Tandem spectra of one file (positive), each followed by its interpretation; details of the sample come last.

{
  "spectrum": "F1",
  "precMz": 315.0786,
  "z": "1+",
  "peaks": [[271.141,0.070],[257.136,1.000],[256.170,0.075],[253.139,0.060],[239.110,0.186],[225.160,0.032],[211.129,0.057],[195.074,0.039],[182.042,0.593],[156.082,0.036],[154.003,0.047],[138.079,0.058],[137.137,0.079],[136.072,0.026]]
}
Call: Tentative composition C10H16N2NaO8+. Some main peaks are unassigned, so the spectrum may be mixed. Retention 2.4 min.

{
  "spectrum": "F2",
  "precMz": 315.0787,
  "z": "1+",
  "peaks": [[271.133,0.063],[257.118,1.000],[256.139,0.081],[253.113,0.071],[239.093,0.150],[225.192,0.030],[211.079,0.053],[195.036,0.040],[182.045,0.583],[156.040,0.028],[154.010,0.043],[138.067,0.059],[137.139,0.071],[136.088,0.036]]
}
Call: Tentative composition C10H16N2NaO8+. A better scan would help confirm this. Some main peaks are unassigned, so the spectrum may be mixed. Retention 2.5 min.

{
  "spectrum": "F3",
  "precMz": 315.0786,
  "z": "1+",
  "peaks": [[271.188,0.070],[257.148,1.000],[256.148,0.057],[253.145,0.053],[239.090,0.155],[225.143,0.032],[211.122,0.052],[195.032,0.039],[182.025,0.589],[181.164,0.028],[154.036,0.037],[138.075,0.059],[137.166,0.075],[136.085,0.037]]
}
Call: Tentative composition C10H16N2NaO8+. A better scan would help confirm this. Some main peaks are unassigned, so the spectrum may be mixed. Retention 2.5 min.

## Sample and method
Instrument: LTQ Orbitrap Velos (Thermo Scientific)
Run type: pooled QC
Dataset: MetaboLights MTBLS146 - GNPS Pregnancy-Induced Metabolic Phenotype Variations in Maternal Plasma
